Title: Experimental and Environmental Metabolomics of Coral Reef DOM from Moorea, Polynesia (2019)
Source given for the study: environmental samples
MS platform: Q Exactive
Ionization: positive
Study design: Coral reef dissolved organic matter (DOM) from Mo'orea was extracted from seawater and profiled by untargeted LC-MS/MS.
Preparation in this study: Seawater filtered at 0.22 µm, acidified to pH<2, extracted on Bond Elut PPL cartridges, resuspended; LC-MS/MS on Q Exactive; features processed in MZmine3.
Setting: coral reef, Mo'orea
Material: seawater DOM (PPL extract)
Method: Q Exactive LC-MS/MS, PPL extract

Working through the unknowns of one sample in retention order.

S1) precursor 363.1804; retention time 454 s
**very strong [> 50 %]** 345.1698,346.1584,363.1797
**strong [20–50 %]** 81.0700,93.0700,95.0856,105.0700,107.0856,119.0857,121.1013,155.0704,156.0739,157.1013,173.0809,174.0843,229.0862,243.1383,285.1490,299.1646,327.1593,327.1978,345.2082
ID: Ion C20H27O6+, likely [M+H]+ of C20H26O6; structure open. Estimated probability 0.85.
Peaks:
  363.1797 C20H27O6+ (precursor)
  345.1698 C20H25O5+ (loss of H2O)
  327.1593 C20H23O4+ (loss of 2 H2O)
  299.1646 C19H23O3+ (loss of CH2O2 + H2O)
  285.1490 C18H21O3+ (loss of C2H6O3)
  243.1383 C16H19O2+
  229.0862 C14H13O3+
  173.0809 C8H13O4+
  157.1013 C12H13+
  155.0704 C8H11O3+
  121.1013 C9H13+
  119.0857 C9H11+
  107.0856 C8H11+
  105.0700 C8H9+
  95.0856 C7H11+
  93.0700 C7H9+
  81.0700 C6H9+

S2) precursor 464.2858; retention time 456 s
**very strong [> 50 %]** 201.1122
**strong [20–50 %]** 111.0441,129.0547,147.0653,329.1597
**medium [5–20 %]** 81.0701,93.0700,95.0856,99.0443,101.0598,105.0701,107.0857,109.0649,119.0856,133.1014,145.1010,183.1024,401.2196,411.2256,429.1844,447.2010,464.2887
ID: Ion C22H42NO9+, likely [M+NH4]+ of C22H38O9; structure open. Estimated probability 0.86.
Peaks:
  464.2887 C22H42NO9+ (precursor)
  201.1122 C10H17O4+
  183.1024 C10H15O3+
  147.0653 C6H11O4+
  145.1010 C11H13+
  133.1014 C10H13+
  129.0547 C6H9O3+
  119.0856 C9H11+
  111.0441 C6H7O2+
  109.0649 C7H9O+
  107.0857 C8H11+
  105.0701 C8H9+
  101.0598 C5H9O2+
  99.0443 C5H7O2+
  95.0856 C7H11+
  93.0700 C7H9+
  81.0701 C6H9+

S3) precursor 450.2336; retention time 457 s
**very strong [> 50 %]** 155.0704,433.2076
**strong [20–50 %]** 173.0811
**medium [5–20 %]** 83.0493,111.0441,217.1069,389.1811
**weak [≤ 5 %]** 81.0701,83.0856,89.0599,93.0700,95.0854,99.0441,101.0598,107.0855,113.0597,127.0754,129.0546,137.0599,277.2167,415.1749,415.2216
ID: [M+NH4]+ of C20H32O10; a weak lead is 1,4,7,14,17,20-hexaoxacyclohexacosane-8,13,21,26-tetrone, O=C1CCCCC(=O)OCCOCCOC(=O)CCCCC(=O)OCCOCCO1 or something close to it. Estimated probability 0.52.
Candidates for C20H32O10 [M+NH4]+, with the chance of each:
  1,4,7,14,17,20-hexaoxacyclohexacosane-8,13,21,26-tetrone, O=C1CCCCC(=O)OCCOCCOC(=O)CCCCC(=O)OCCOCCO1 0.33
  something else 0.67
Peaks:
  433.2076 C20H33O10+ (loss of NH3)
  389.1811 C18H29O9+ (loss of C2H7NO)
  217.1069 C10H17O5+
  173.0811 C8H13O4+
  155.0704 C8H11O3+
  129.0546 C6H9O3+
  127.0754 C7H11O2+
  111.0441 C6H7O2+
  83.0493 C5H7O+

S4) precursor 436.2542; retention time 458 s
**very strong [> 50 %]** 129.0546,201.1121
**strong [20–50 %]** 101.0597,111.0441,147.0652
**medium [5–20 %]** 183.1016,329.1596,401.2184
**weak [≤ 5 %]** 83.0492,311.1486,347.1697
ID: Tentatively (AA-BD)2 linear, O=C(O)CCCCC(=O)OCCCCOC(=O)CCCCC(=O)OCCCCO (C20H34O9, [M+NH4]+). Estimated probability 0.63.
Candidates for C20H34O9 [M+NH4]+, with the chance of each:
  (AA-BD)2 linear, O=C(O)CCCCC(=O)OCCCCOC(=O)CCCCC(=O)OCCCCO 0.63
  something else 0.37
Peaks:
  401.2184 C20H33O8+ (loss of H2O + NH3)
  201.1121 C10H17O4+
  183.1016 C10H15O3+
  147.0652 C6H11O4+
  129.0546 C6H9O3+
  111.0441 C6H7O2+
  101.0597 C5H9O2+
  83.0492 C5H7O+

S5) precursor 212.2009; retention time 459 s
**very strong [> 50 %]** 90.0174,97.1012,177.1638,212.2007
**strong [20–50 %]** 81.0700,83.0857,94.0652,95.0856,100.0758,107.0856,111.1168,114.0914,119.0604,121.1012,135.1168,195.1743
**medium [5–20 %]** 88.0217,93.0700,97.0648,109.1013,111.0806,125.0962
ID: The ion is C13H26NO+. Estimated probability 0.99.
Peaks:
  212.2007 C13H26NO+ (precursor)
  195.1743 C13H23O+ (loss of NH3)
  177.1638 C13H21+ (loss of H2O + NH3)
  135.1168 C10H15+ (loss of C3H11NO)
  125.0962 C8H13O+ (loss of C5H13N)
  114.0914 C6H12NO+ (loss of C7H14)
  111.1168 C8H15+
  111.0806 C7H11O+
  109.1013 C8H13+
  107.0856 C8H11+
  100.0758 C5H10NO+
  97.1012 C7H13+
  97.0648 C6H9O+
  95.0856 C7H11+
  94.0652 C6H8N+
  93.0700 C7H9+
  83.0857 C6H11+
  81.0700 C6H9+

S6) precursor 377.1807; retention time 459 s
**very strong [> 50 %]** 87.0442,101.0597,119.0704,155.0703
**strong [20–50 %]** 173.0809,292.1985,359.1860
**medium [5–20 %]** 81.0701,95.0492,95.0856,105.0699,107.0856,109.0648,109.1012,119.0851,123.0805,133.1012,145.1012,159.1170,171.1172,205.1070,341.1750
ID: Ion formula probably C17H29O9+. Estimated probability 0.67.
Peaks:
  205.1070 C9H17O5+
  173.0809 C8H13O4+
  171.1172 C13H15+
  159.1170 C12H15+
  155.0703 C8H11O3+
  145.1012 C11H13+
  133.1012 C10H13+
  123.0805 C8H11O+
  119.0851 C9H11+
  119.0704 C5H11O3+
  109.1012 C8H13+
  109.0648 C7H9O+
  107.0856 C8H11+
  105.0699 C8H9+
  101.0597 C5H9O2+
  95.0856 C7H11+
  95.0492 C6H7O+
  87.0442 C4H7O2+
  81.0701 C6H9+

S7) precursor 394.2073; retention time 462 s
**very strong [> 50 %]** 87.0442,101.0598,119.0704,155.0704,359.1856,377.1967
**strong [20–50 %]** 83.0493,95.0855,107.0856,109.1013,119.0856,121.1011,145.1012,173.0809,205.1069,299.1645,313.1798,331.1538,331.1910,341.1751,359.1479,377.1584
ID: Ion C17H32NO9+, likely [M+NH4]+ of C17H28O9; structure open. This scan alone may not settle the call. Estimated probability 0.90.
Peaks:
  205.1069 C9H17O5+
  173.0809 C8H13O4+
  155.0704 C8H11O3+
  145.1012 C11H13+
  121.1011 C9H13+
  119.0856 C9H11+
  119.0704 C5H11O3+
  109.1013 C8H13+
  107.0856 C8H11+
  101.0598 C5H9O2+
  95.0855 C7H11+
  87.0442 C4H7O2+
  83.0493 C5H7O+

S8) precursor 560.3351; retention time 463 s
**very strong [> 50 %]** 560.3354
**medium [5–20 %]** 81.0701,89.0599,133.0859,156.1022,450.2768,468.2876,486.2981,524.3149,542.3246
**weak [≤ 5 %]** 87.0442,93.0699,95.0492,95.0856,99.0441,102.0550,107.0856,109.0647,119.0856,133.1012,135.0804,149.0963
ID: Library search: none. Formula candidates: C28H51NO8P+ 0.87. Top candidate: [M+H]+ of C28H50NO8P. Under C28H51NO8P+: main product ions: 542.3246 C28H49NO7P+, 524.3149 C28H47NO6P+, 486.2981 C25H45NO6P+, 468.2876 C25H43NO5P+, 450.2768 C25H41NO4P+, 156.1022 C8H14NO2+, 149.0963 C10H13O+, 135.0804 C9H11O+, 133.1012 C10H13+, 119.0856 C9H11+, 109.0647 C7H9O+, 107.0856 C8H11+, 102.0550 C4H8NO2+, 99.0441 C5H7O2+, 95.0856 C7H11+, 95.0492 C6H7O+, 93.0699 C7H9+, 87.0442 C4H7O2+, 81.0701 C6H9+. Losses from the precursor: H2O to 542.3246, 2 H2O to 524.3149.

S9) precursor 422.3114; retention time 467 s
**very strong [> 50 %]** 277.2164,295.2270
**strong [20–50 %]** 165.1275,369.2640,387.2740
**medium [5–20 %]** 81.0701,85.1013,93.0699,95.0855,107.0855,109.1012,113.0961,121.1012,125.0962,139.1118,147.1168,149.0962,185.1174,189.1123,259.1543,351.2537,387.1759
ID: A weak lead: MG 18:1;O3, C21H40O7, [M+NH4]+. Estimated probability 0.51.
Peaks:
  387.2740 C21H39O6+ (loss of H2O + NH3)
  369.2640 C21H37O5+ (loss of 2 H2O + NH3)
  351.2537 C21H35O4+ (loss of H9NO3)
  295.2270 C18H31O3+
  277.2164 C18H29O2+
  189.1123 C9H17O4+
  185.1174 C10H17O3+
  165.1275 C11H17O+
  149.0962 C10H13O+
  147.1168 C11H15+
  139.1118 C9H15O+
  125.0962 C8H13O+
  121.1012 C9H13+
  113.0961 C7H13O+
  109.1012 C8H13+
  107.0855 C8H11+
  95.0855 C7H11+
  93.0699 C7H9+
  85.1013 C6H13+
  81.0701 C6H9+

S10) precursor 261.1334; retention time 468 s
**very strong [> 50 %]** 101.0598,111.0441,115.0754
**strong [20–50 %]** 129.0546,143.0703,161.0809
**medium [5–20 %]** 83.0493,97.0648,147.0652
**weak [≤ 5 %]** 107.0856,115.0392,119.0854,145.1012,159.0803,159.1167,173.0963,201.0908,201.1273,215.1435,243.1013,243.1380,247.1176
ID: Ion C12H21O6+, likely [M+H]+ of C12H20O6; structure open. Estimated probability 0.90.
Peaks:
  247.1176 C11H19O6+ (loss of CH2)
  161.0809 C7H13O4+
  147.0652 C6H11O4+
  143.0703 C7H11O3+
  129.0546 C6H9O3+
  115.0754 C6H11O2+
  111.0441 C6H7O2+
  101.0598 C5H9O2+
  97.0648 C6H9O+
  83.0493 C5H7O+

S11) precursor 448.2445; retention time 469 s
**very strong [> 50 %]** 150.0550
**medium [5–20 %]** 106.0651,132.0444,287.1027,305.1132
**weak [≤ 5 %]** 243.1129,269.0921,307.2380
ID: Ion formula probably C23H34N3O6+. Estimated probability 0.62.
Candidates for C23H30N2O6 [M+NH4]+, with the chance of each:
  O=C(Nc1ccc(Cc2ccc(NC(=O)OCCCCO)cc2)cc1)OCCCCO 0.14
  something else 0.86
Peaks:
  307.2380 C18H31N2O2+
  305.1132 C15H17N2O5+
  287.1027 C15H15N2O4+
  150.0550 C8H8NO2+
  132.0444 C8H6NO+
  106.0651 C7H8N+

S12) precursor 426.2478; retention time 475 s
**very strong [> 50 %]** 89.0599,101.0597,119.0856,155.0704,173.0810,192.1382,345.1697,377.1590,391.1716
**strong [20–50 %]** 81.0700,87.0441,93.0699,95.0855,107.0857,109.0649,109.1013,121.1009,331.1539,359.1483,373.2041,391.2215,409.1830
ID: The ion is C22H36NO7+. This scan alone may not settle the call. Estimated probability 0.91.
Peaks:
  345.1697 C20H25O5+ (loss of C2H11NO2)
  331.1539 C19H23O5+ (loss of C3H13NO2)
  192.1382 C12H18NO+
  173.0810 C8H13O4+
  155.0704 C8H11O3+
  121.1009 C9H13+
  119.0856 C9H11+
  109.1013 C8H13+
  109.0649 C7H9O+
  107.0857 C8H11+
  101.0597 C5H9O2+
  95.0855 C7H11+
  93.0699 C7H9+
  89.0599 C4H9O2+
  87.0441 C4H7O2+
  81.0700 C6H9+

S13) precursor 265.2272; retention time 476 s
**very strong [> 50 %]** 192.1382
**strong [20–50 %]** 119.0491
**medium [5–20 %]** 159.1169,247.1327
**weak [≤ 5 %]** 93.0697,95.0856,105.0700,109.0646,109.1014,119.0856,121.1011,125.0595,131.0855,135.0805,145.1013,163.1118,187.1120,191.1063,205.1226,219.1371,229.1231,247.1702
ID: Ion formula probably C16H29N2O+. The call may need more than this one scan. Estimated probability 0.61.
Peaks:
  192.1382 C12H18NO+ (loss of C4H11N)
  119.0491 C8H7O+

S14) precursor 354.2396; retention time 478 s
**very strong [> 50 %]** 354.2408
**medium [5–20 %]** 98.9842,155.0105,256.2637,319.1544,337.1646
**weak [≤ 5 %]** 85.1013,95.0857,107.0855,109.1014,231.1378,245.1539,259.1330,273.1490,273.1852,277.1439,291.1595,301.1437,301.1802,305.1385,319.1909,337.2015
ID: Likely calcium adduct ion: CaC15H37N3O2Na+. Estimated probability 0.51.

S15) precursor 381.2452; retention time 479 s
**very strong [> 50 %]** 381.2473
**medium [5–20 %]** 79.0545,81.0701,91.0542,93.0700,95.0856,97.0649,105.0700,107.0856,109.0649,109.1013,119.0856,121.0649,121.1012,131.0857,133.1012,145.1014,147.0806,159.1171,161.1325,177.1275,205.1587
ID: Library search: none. Formula candidates: C22H37O3S+ 0.33. Low-mass fragments fit 161.1325 C12H17+, 159.1171 C12H15+, 145.1014 C11H13+, 133.1012 C10H13+, 131.0857 C10H11+, 121.1012 C9H13+, 121.0649 C8H9O+, 119.0856 C9H11+, 109.1013 C8H13+, 109.0649 C7H9O+, 107.0856 C8H11+, 105.0700 C8H9+, 97.0649 C6H9O+, 95.0856 C7H11+, 93.0700 C7H9+, 91.0542 C7H7+, 81.0701 C6H9+, 79.0545 C6H7+. Possible markers: 91.0542 (benzyl or tropylium).
